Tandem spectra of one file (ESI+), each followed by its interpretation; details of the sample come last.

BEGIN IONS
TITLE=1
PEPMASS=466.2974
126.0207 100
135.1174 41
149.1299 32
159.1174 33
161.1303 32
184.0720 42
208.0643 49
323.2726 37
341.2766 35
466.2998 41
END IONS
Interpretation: Fragments with one fitting formula: 159.1174 C12H15+, 135.1174 C10H15+. RT = 320 s

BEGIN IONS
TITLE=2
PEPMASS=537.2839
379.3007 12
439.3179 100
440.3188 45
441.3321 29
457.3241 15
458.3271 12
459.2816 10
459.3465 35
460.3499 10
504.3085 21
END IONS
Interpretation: C27H46NaO7S+; most likely C27H46O7S as [M+Na]+. No structure assigned. This scan alone may not settle the call. RT = 323 s.
Fragment ions: 439.3179 = C27H44NaO3+ (H2O4S lost); 441.3321 = C27H46NaO3+ (O4S lost)

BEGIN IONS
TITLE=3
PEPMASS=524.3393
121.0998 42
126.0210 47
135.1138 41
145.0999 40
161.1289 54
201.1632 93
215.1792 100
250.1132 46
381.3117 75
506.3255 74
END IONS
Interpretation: Tentatively 3alpha,7alpha-dihydroxy-5beta-cholestan-26-oyl taurine, CC(CCCC(C)C1CCC2C3C(O)CC4CC(O)CCC4(C)C3CCC12C)C(=O)NCCS(=O)(=O)O or a related isomer (C29H51NO6S, [M+H-H2O]+). Likely class: Steroids and steroid derivatives. RT = 326 s.
Fragment ions: 121.0998 = C9H13+; 126.0210 = C2H8NO3S+; 145.0999 = C11H13+; 201.1632 = C15H21+; 215.1792 = C16H23+; 381.3117 = C27H41O+; 506.3255 = C29H48NO4S+ (H2O lost)
Structure candidates for C29H51NO6S [M+H-H2O]+, most likely first: 3alpha,7alpha-dihydroxy-5beta-cholestan-26-oyl taurine, CC(CCCC(C)C1CCC2C3C(O)CC4CC(O)CCC4(C)C3CCC12C)C(=O)NCCS(=O)(=O)O: 41%; other: 59%

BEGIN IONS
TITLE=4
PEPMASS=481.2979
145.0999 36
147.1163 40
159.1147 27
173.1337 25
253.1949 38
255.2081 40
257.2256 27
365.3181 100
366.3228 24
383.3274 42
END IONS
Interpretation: C27H45O5S+; most likely C27H48O7S as [M+H-2H2O]+. No structure assigned. RT = 327 s.
Fragment ions: 145.0999 = C11H13+; 147.1163 = C11H15+; 253.1949 = C19H25+; 257.2256 = C19H29+; 383.3274 = C27H43O+ (H2O4S lost)

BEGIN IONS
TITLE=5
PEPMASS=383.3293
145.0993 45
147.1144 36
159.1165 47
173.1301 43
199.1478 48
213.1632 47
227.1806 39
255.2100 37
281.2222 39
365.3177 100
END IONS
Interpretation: Ion formula C27H43O+; adduct and structure open. This scan alone may not settle the call. RT = 328 s.
Fragment ions: 159.1165 = C12H15+; 199.1478 = C15H19+; 213.1632 = C16H21+; 255.2100 = C19H27+; 365.3177 = C27H41+ (H2O lost)
Structure candidates for C27H42O [M+H]+, most likely first: 7-dehydrodesmosterol, CC(C)=CCCC(C)C1CCC2C3=CC=C4CC(O)CCC4(C)C3CCC21C: 23%; other: 77%

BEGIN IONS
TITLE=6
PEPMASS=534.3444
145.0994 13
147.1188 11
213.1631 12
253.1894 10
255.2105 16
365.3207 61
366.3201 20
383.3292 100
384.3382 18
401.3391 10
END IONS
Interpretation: Tentative composition C27H52NO7S+. This scan alone may not settle the call. RT = 330 s

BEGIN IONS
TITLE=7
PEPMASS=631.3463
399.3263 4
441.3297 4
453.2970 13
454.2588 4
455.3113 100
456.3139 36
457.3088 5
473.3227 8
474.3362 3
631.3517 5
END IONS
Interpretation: Tentative composition C33H52NaO10+. This scan alone may not settle the call. RT = 333 s.
Fragment ions: 455.3113 = C27H44NaO4+

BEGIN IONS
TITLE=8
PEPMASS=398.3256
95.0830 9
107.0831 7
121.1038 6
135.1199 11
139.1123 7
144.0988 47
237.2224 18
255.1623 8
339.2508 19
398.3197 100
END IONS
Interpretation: Neutral losses: C3H9N to 339.2508. Fragments with one fitting formula: 139.1123 C9H15O+. RT = 341 s

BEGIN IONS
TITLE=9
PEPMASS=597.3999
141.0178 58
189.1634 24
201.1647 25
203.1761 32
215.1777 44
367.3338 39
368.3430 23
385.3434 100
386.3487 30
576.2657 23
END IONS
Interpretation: Tentative composition C33H57O9+. Another ion of the same compound would help confirm this. RT = 344 s.
Fragment ions: 141.0178 = C6H5O4+; 189.1634 = C14H21+; 215.1777 = C16H23+; 367.3338 = C27H43+; 368.3430 = C27H44+•; 385.3434 = C27H45O+

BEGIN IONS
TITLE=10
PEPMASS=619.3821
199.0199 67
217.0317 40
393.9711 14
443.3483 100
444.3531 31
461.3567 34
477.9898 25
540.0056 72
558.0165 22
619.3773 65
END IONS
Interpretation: Tentative composition C33H56NaO9+. RT = 346 s.
Fragment ions: 199.0199 = C6H8NaO6+; 217.0317 = C6H10NaO7+; 443.3483 = C27H48NaO3+; 461.3567 = C27H50NaO4+; 619.3773 = precursor

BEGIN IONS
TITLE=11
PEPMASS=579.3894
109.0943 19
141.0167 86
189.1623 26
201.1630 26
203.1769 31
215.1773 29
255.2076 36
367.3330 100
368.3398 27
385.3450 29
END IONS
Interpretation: Ion formula C33H55O8+; adduct and structure open. This scan alone may not settle the call. Some main peaks are unassigned, so the spectrum may be mixed. RT = 346 s

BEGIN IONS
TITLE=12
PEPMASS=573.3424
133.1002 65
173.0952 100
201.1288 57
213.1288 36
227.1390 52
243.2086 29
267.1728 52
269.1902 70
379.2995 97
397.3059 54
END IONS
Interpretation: Fragments with one fitting formula: 133.1002 C10H13+. RT = 349 s

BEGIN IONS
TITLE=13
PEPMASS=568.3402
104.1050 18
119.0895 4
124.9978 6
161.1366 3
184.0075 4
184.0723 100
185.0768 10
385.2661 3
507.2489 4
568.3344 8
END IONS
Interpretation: Likely the lipid LPC 22:6 (C30H50NO7P, [M+H]+). This scan alone may not settle the call. RT = 350 s.
Fragment ions: 184.0723 = C5H15NO4P+; 568.3344 = precursor

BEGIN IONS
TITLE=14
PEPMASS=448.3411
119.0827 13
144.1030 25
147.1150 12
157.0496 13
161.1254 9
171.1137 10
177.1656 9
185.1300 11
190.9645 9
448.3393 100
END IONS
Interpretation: Tentative composition C27H46NO4+. This scan alone may not settle the call. RT = 352 s

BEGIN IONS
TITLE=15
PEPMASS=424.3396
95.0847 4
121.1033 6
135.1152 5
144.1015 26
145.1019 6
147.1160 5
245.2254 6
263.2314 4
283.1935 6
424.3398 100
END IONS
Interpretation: Tentative composition C25H46NO4+. RT = 353 s

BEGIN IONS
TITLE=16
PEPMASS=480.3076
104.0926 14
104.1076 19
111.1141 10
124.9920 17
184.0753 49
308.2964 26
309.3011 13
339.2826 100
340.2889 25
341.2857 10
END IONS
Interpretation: Ion formula C23H47NO7P+; adduct and structure open. This scan alone may not settle the call. RT = 361 s

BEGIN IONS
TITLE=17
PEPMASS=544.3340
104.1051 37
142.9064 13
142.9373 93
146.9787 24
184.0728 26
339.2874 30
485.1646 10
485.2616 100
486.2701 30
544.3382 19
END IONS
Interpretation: C26H52NNaO7P+; most likely C26H52NO7P as [M+Na]+. No structure assigned. RT = 364 s.
Fragment ions: 485.2616 = C23H43NaO7P+ (C3H9N lost); 544.3382 = precursor

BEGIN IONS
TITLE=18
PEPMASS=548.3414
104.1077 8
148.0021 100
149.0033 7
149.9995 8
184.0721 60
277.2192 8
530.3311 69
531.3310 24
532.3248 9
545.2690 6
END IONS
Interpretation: Neutral losses: H2O to 530.3311. Fragments with one fitting formula: 104.1077 C5H14NO+. RT = 371 s

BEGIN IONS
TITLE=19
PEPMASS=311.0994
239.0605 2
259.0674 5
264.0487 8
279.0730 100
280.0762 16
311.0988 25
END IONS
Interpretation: Tentatively COC(=O)c1cccnc1Nc1cccc(C(F)(F)F)c1C (C15H13F3N2O2, [M+H]+). RT = 379 s.
Fragment ions: 279.0730 = C14H10F3N2O+ (CH4O lost); 311.0988 = precursor
Structure candidates for C15H13F3N2O2 [M+H]+, most likely first: COC(=O)c1cccnc1Nc1cccc(C(F)(F)F)c1C: 70%; other: 30%

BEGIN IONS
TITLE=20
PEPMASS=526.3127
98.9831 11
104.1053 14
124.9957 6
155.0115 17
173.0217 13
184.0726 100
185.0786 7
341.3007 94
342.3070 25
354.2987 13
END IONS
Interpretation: Tentatively the lipid LPS 18:0 (C24H48NO9P, [M+H]+). RT = 393 s.
Fragment ions: 98.9831 = H4O4P+; 184.0726 = C5H15NO4P+; 354.2987 = C21H40NO3+

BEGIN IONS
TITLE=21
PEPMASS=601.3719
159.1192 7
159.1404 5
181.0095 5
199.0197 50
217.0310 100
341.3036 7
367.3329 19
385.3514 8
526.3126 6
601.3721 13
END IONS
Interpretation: C33H54NaO8+; most likely C33H54O8 as [M+Na]+. No structure assigned. RT = 397 s.
Fragment ions: 181.0095 = C6H6NaO5+; 199.0197 = C6H8NaO6+; 217.0310 = C6H10NaO7+; 341.3036 = C21H41O3+; 601.3721 = precursor

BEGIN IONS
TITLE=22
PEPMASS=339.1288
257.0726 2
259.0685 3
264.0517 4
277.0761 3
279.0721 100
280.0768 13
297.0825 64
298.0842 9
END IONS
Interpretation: Tentative composition C17H18F3N2O2+. RT = 421 s.
Fragment ions: 279.0721 = C14H10F3N2O+ (C3H8O lost); 297.0825 = C14H12F3N2O2+ (C3H6 lost)
Structure candidates for C17H17F3N2O2 [M+H]+, most likely first: Cc1c(Nc2ncccc2C(=O)OC(C)C)cccc1C(F)(F)F: 24%; other: 76%

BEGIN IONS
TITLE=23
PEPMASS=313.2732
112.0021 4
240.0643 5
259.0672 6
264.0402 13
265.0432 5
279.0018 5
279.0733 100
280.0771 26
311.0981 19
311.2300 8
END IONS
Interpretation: Tentative composition C19H37O3+. This scan alone may not settle the call. Some main peaks are unassigned, so the spectrum may be mixed. RT = 430 s

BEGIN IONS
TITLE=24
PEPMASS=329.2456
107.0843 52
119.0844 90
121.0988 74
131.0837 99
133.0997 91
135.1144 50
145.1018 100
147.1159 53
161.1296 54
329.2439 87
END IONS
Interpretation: Fragments with one fitting formula: 147.1159 C11H15+. RT = 431 s

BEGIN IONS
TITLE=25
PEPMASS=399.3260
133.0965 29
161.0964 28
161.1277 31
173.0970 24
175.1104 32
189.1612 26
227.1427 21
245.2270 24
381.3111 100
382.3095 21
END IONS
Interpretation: Tentative composition C27H43O2+. RT = 435 s

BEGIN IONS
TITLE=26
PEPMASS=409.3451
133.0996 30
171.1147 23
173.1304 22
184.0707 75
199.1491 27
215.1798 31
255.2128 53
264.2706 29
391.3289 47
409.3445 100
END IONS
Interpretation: Not annotated. RT = 447 s

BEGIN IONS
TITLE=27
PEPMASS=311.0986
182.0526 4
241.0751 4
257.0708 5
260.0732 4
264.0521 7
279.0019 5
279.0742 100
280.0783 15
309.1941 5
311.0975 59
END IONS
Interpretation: Tentatively COC(=O)c1cccnc1Nc1cccc(C(F)(F)F)c1C (C15H13F3N2O2, [M+H]+). RT = 454 s.
Fragment ions: 279.0742 = C14H10F3N2O+ (CH4O lost); 311.0975 = precursor
Structure candidates for C15H13F3N2O2 [M+H]+, most likely first: COC(=O)c1cccnc1Nc1cccc(C(F)(F)F)c1C: 68%; other: 32%

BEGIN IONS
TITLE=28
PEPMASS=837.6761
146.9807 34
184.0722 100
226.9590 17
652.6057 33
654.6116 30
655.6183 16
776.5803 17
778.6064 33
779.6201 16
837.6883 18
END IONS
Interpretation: Tentatively the lipid SM 44:4;O2 (C49H93N2O6P, [M+H]+). This scan alone may not settle the call. RT = 483 s.
Fragment ions: 184.0722 = C5H15NO4P+; 778.6064 = C46H85NO6P+ (C3H9N lost); 779.6201 = C46H86NO6P+•; 837.6883 = precursor

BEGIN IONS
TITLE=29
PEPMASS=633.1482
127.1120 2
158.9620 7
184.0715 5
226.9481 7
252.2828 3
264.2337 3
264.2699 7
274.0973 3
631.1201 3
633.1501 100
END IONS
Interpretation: Reads as siloxane background ion. This scan alone may not settle the call. RT = 491 s

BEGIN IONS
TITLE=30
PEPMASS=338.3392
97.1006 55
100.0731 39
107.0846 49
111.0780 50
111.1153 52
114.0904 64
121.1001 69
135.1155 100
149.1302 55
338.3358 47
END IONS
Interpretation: Ion formula C22H44NO+; adduct and structure open. This scan alone may not settle the call. Some main peaks are unassigned, so the spectrum may be mixed. RT = 496 s

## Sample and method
Source given for the study: animalia
MS platform: maXis
Preparation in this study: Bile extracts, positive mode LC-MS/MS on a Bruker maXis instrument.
Material: bile
Method: positive mode LC-MS/MS, maXis
Project: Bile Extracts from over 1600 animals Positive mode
Keywords: Bile Acids, Animals, Bile Salts
MassIVE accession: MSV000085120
